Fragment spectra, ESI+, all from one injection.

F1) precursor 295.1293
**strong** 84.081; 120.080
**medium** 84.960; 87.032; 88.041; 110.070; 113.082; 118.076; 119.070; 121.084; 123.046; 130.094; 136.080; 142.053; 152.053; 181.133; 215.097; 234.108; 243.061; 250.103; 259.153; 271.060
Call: Ion C14H19N2O5+, likely [M+H]+ of C14H18N2O5; structure open. Eluted at 1.2 min.

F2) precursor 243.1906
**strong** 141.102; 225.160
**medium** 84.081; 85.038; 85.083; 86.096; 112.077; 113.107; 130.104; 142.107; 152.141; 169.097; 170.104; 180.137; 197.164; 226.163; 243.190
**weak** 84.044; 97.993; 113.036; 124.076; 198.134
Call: By mass alone: 113.107 C6H13N2+, 86.096 C5H12N+, 84.081 C5H10N+. Often a marker: 84.081 (lysine or pipecolate immonium); isomers are possible. Eluted at 1.4 min.

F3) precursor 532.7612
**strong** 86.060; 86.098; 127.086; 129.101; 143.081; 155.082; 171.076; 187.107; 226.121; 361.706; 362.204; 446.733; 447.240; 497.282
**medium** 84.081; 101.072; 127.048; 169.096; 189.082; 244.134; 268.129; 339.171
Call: By mass alone: 171.076 C7H11N2O3+, 143.081 C6H11N2O2+, 86.060 C4H8NO+, 84.081 C5H10N+. Often a marker: 84.081 (lysine or pipecolate immonium); isomers are possible. Eluted at 2.2 min.

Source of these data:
MS platform: maXis
Method: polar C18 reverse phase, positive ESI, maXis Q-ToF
Time: 72 h anaerobic incubation
Medium: fecal culture medium with bile salts
Strain: Propionibacterium acnes HL027PA2
Run type: medium control
Extract: methanol
Data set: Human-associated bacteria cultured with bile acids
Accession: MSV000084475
